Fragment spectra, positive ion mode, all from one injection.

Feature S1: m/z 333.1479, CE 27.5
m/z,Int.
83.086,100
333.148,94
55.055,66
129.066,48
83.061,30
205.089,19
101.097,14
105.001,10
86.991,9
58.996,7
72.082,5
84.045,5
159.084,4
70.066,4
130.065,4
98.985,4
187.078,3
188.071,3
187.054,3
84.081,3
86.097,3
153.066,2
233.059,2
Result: By mass alone: 129.066 C5H9N2O2+, 101.097 C6H13O+, 83.086 C6H11+, 83.061 C4H7N2+.

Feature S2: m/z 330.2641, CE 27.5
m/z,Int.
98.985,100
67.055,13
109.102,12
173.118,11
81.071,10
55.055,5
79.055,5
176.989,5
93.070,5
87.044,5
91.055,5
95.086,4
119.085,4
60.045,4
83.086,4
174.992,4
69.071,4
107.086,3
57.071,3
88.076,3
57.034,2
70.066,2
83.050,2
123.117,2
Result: C18H36NO4+; most likely C18H32O4 as [M+NH4]+. No structure assigned. Some main peaks are unassigned, so the spectrum may be mixed.

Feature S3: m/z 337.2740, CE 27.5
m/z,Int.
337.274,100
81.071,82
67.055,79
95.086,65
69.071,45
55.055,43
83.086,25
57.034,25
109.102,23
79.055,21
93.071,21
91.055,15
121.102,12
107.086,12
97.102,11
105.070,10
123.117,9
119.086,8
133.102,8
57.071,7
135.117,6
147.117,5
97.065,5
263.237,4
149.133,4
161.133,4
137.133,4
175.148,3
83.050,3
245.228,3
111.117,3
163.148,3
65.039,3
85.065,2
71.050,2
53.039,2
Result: Probably MG 18:2, C21H38O4, as [M+H-H2O]+. Confidence 0.70.
Peak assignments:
- 337.274 = C21H37O3+ (precursor)
- 263.237 = C18H31O+
- 175.148 = C13H19+
- 161.133 = C12H17+
- 149.133 = C11H17+
- 147.117 = C11H15+
- 137.133 = C10H17+
- 135.117 = C10H15+
- 133.102 = C10H13+
- 123.117 = C9H15+
- 121.102 = C9H13+
- 119.086 = C9H11+
- 109.102 = C8H13+
- 107.086 = C8H11+
- 105.070 = C8H9+
- 97.102 = C7H13+
- 97.065 = C6H9O+
- 95.086 = C7H11+
- 93.071 = C7H9+
- 91.055 = C7H7+
- 83.086 = C6H11+
- 83.050 = C5H7O+
- 81.071 = C6H9+
- 79.055 = C6H7+
- 69.071 = C5H9+
- 67.055 = C5H7+
- 57.071 = C4H9+
- 57.034 = C3H5O+
- 55.055 = C4H7+

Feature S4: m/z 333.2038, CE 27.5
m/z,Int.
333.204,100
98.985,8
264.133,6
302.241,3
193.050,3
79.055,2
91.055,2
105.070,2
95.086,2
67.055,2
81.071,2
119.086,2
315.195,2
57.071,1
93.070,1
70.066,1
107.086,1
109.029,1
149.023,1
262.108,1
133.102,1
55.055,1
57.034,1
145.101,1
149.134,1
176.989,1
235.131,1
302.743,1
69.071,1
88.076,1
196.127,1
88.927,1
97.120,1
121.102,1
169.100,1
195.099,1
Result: Neutral losses: H2O to 315.195. By mass alone: 133.102 C10H13+, 121.102 C9H13+, 119.086 C9H11+, 107.086 C8H11+, 105.070 C8H9+, 95.086 C7H11+, 93.070 C7H9+, 91.055 C7H7+, 88.076 C4H10NO+, 81.071 C6H9+, 79.055 C6H7+.

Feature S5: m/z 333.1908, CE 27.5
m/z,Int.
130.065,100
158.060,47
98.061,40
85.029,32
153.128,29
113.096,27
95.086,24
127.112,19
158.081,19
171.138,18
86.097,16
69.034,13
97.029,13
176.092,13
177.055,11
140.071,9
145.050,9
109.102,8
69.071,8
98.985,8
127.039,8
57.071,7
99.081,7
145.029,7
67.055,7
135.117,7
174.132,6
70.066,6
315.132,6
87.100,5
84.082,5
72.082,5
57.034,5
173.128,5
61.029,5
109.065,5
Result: Neutral losses: C6H10O5 to 171.138, C6H12O6 to 153.128. By mass alone: 171.138 C10H19O2+, 153.128 C10H17O+, 140.071 C7H10NO2+, 135.117 C10H15+, 130.065 C9H8N+, 127.112 C8H15O+, 127.039 C6H7O3+, 113.096 C7H13O+, 109.102 C8H13+, 99.081 C6H11O+, 98.061 C5H8NO+, 97.029 C5H5O2+, 95.086 C7H11+, 86.097 C5H12N+, 85.029 C4H5O2+.

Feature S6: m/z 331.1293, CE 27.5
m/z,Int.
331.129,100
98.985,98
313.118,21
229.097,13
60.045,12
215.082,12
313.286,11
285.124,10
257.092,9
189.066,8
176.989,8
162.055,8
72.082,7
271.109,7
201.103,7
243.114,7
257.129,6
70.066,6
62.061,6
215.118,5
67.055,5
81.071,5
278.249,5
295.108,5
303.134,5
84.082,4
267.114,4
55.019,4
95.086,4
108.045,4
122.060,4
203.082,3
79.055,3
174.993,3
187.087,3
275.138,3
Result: Tentative composition C17H19N2O5+.

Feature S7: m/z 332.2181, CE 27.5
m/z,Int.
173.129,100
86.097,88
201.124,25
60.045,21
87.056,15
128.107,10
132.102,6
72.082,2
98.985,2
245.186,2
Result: [M+H]+ of C15H29N3O5; a weak lead is Ser-Ile-Leu, CCC(C)C(NC(=O)C(N)CO)C(=O)NC(CC(C)C)C(=O)O or something close to it. Likely class: Carboxylic acids and derivatives. Confidence 0.51.
Peak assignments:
- 201.124 = C9H17N2O3+
- 173.129 = C8H17N2O2+
- 132.102 = C6H14NO2+
- 128.107 = C7H14NO+
- 87.056 = C3H7N2O+
- 86.097 = C5H12N+
- 60.045 = C2H6NO+
Chance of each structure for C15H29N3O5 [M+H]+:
- Ser-Ile-Ile, CCC(C)C(NC(=O)C(NC(=O)C(N)CO)C(C)CC)C(=O)O, p=0.16
- Ser-Ile-Leu, CCC(C)C(NC(=O)C(N)CO)C(=O)NC(CC(C)C)C(=O)O, p=0.10
- Ser-Leu-Leu, CC(C)CC(NC(=O)C(CC(C)C)NC(=O)C(N)CO)C(=O)O, p=0.04
- Ser-Leu-Ile, CCC(C)C(NC(=O)C(CC(C)C)NC(=O)C(N)CO)C(=O)O, p=0.04
- something else, p=0.66

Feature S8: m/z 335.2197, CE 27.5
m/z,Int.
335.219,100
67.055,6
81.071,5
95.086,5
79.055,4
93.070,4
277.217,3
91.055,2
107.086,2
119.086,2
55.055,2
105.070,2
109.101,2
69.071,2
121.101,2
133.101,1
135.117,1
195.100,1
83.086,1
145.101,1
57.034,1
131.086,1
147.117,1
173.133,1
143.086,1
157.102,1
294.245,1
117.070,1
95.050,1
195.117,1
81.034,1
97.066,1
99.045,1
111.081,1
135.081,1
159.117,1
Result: C18H32NaO4+; most likely C18H32O4 as [M+Na]+. No structure assigned. Confidence 0.74.
Peak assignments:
- 335.219 = C18H32NaO4+ (precursor)
- 277.217 = C18H29O2+
- 195.100 = C9H16NaO3+
- 173.133 = C13H17+
- 159.117 = C12H15+
- 157.102 = C12H13+
- 147.117 = C11H15+
- 145.101 = C11H13+
- 143.086 = C11H11+
- 135.117 = C10H15+
- 135.081 = C9H11O+
- 133.101 = C10H13+
- 131.086 = C10H11+
- 121.101 = C9H13+
- 119.086 = C9H11+
- 117.070 = C9H9+
- 111.081 = C7H11O+
- 109.101 = C8H13+
- 107.086 = C8H11+
- 105.070 = C8H9+
- 99.045 = C5H7O2+
- 97.066 = C6H9O+
- 95.086 = C7H11+
- 95.050 = C6H7O+
- 93.070 = C7H9+
- 91.055 = C7H7+
- 83.086 = C6H11+
- 81.071 = C6H9+
- 81.034 = C5H5O+
- 79.055 = C6H7+
- 69.071 = C5H9+
- 67.055 = C5H7+
- 57.034 = C3H5O+
- 55.055 = C4H7+

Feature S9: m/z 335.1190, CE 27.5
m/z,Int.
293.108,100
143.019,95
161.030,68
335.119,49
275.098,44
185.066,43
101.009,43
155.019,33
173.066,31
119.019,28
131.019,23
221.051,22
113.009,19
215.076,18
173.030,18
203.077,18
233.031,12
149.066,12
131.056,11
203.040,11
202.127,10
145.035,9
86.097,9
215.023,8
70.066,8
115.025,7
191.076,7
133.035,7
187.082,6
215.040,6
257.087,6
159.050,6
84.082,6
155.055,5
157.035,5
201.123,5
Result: Neutral losses: C2H2O to 293.108, C2H4O2 to 275.098, C5H8O4 to 203.077, C6H10O5 to 173.066. By mass alone: 86.097 C5H12N+, 84.082 C5H10N+.

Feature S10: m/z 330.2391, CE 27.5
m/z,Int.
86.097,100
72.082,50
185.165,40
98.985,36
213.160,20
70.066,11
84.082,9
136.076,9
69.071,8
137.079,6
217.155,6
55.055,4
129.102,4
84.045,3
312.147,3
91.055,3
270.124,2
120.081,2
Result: [M+H]+ of C16H31N3O4; a weak lead is Ile-Val-Val, CCC(C)C(N)C(=O)NC(C(=O)NC(C(=O)O)C(C)C)C(C)C or something close to it. Likely class: Polypeptides. Confidence 0.65.
Peak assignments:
- 217.155 = C10H21N2O3+
- 213.160 = C11H21N2O2+
- 185.165 = C10H21N2O+
- 136.076 = C8H10NO+
- 86.097 = C5H12N+
- 84.082 = C5H10N+
- 72.082 = C4H10N+
- 70.066 = C4H8N+
- 69.071 = C5H9+
- 55.055 = C4H7+
Chance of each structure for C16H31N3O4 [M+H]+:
- Ile-Val-Val, CCC(C)C(N)C(=O)NC(C(=O)NC(C(=O)O)C(C)C)C(C)C, p=0.65
- Leu-Val-Val, CC(C)CC(N)C(=O)NC(C(=O)NC(C(=O)O)C(C)C)C(C)C, p=0.06
- something else, p=0.29

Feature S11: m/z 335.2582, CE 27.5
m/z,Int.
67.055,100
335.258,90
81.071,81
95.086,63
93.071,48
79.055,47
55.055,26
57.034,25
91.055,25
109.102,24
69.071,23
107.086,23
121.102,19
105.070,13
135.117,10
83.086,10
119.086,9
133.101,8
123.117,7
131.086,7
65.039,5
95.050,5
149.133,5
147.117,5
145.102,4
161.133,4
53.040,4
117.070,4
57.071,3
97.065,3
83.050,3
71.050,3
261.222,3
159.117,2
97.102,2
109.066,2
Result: A weak lead: MG 18:3, C21H36O4, [M+H-H2O]+. Confidence 0.60.
Peak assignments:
- 335.258 = C21H35O3+ (precursor)
- 149.133 = C11H17+
- 147.117 = C11H15+
- 135.117 = C10H15+
- 133.101 = C10H13+
- 131.086 = C10H11+
- 123.117 = C9H15+
- 121.102 = C9H13+
- 119.086 = C9H11+
- 109.102 = C8H13+
- 107.086 = C8H11+
- 105.070 = C8H9+
- 95.086 = C7H11+
- 95.050 = C6H7O+
- 93.071 = C7H9+
- 91.055 = C7H7+
- 83.086 = C6H11+
- 81.071 = C6H9+
- 79.055 = C6H7+
- 69.071 = C5H9+
- 67.055 = C5H7+
- 65.039 = C5H5+
- 57.034 = C3H5O+
- 55.055 = C4H7+

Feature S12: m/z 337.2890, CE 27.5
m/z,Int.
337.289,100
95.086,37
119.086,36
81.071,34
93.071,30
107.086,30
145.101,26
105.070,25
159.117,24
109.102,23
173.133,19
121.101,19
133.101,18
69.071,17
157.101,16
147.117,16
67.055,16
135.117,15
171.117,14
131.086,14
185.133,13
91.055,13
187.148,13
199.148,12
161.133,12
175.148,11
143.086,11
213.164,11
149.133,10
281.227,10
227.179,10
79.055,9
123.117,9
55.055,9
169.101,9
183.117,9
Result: Tentative composition C25H37+. Confidence 0.77.
Peak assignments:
- 337.289 = C25H37+ (precursor)
- 281.227 = C21H29+
- 227.179 = C17H23+
- 213.164 = C16H21+
- 199.148 = C15H19+
- 187.148 = C14H19+
- 185.133 = C14H17+
- 183.117 = C14H15+
- 175.148 = C13H19+
- 173.133 = C13H17+
- 171.117 = C13H15+
- 169.101 = C13H13+
- 161.133 = C12H17+
- 159.117 = C12H15+
- 157.101 = C12H13+
- 149.133 = C11H17+
- 147.117 = C11H15+
- 145.101 = C11H13+
- 143.086 = C11H11+
- 135.117 = C10H15+
- 133.101 = C10H13+
- 131.086 = C10H11+
- 123.117 = C9H15+
- 121.101 = C9H13+
- 119.086 = C9H11+
- 109.102 = C8H13+
- 107.086 = C8H11+
- 105.070 = C8H9+
- 95.086 = C7H11+
- 93.071 = C7H9+
- 91.055 = C7H7+
- 81.071 = C6H9+
- 79.055 = C6H7+
- 69.071 = C5H9+
- 67.055 = C5H7+
- 55.055 = C4H7+

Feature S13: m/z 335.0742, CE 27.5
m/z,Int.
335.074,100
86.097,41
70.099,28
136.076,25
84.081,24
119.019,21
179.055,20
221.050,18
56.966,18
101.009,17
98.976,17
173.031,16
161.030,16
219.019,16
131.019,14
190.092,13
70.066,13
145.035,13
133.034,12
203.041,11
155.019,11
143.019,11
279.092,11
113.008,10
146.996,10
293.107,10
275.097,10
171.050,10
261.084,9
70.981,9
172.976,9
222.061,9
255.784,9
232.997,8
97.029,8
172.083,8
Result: By mass alone: 97.029 C5H5O2+, 86.097 C5H12N+, 84.081 C5H10N+.

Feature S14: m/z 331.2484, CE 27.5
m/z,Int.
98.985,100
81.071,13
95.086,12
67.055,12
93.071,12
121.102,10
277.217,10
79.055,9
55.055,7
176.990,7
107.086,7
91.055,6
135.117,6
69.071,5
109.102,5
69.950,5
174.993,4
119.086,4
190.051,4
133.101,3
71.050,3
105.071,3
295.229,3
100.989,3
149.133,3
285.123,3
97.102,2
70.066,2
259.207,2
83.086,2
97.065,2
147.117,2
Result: C18H35O5+; most likely C18H34O5 as [M+H]+. No structure assigned. Some main peaks are unassigned, so the spectrum may be mixed.

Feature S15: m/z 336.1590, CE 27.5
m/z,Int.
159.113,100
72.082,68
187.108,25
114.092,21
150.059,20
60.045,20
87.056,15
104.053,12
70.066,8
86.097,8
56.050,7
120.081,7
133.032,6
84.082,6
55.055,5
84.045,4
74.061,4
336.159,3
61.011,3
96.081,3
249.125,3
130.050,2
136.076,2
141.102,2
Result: [M+H]+ of C13H25N3O5S; a weak lead is Ser-Val-Met, CSCCC(NC(=O)C(NC(=O)C(N)CO)C(C)C)C(=O)O or something close to it. Likely class: Carboxylic acids and derivatives. Confidence 0.62.
Peak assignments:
- 336.159 = C13H26N3O5S+ (precursor)
- 187.108 = C8H15N2O3+
- 159.113 = C7H15N2O2+
- 150.059 = C5H12NO2S+
- 133.032 = C5H9O2S+
- 120.081 = C8H10N+
- 114.092 = C6H12NO+
- 104.053 = C4H10NS+
- 87.056 = C3H7N2O+
- 86.097 = C5H12N+
- 84.082 = C5H10N+
- 72.082 = C4H10N+
- 70.066 = C4H8N+
- 60.045 = C2H6NO+
- 56.050 = C3H6N+
- 55.055 = C4H7+
Chance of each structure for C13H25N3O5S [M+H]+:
- Ser-Val-Met, CSCCC(NC(=O)C(NC(=O)C(N)CO)C(C)C)C(=O)O, p=0.62
- something else, p=0.38

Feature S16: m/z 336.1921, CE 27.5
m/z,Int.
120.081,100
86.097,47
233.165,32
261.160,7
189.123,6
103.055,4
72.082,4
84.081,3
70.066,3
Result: [M+H]+ of C17H25N3O4; a weak lead is Leu-Phe-Gly, CC(C)CC(N)C(=O)NC(Cc1ccccc1)C(=O)NCC(=O)O or something close to it. Confidence 0.52.
Peak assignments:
- 261.160 = C15H21N2O2+
- 233.165 = C14H21N2O+
- 189.123 = C8H17N2O3+
- 120.081 = C8H10N+
- 86.097 = C5H12N+
Chance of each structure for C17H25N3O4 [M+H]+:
- Leu-Phe-Gly, CC(C)CC(N)C(=O)NC(Cc1ccccc1)C(=O)NCC(=O)O, p=0.38
- Ile-Phe-Gly, CCC(C)C(N)C(=O)NC(Cc1ccccc1)C(=O)NCC(=O)O, p=0.07
- something else, p=0.55

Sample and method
Study organism: Lycium chinense
MS platform: Q Exactive
Dataset: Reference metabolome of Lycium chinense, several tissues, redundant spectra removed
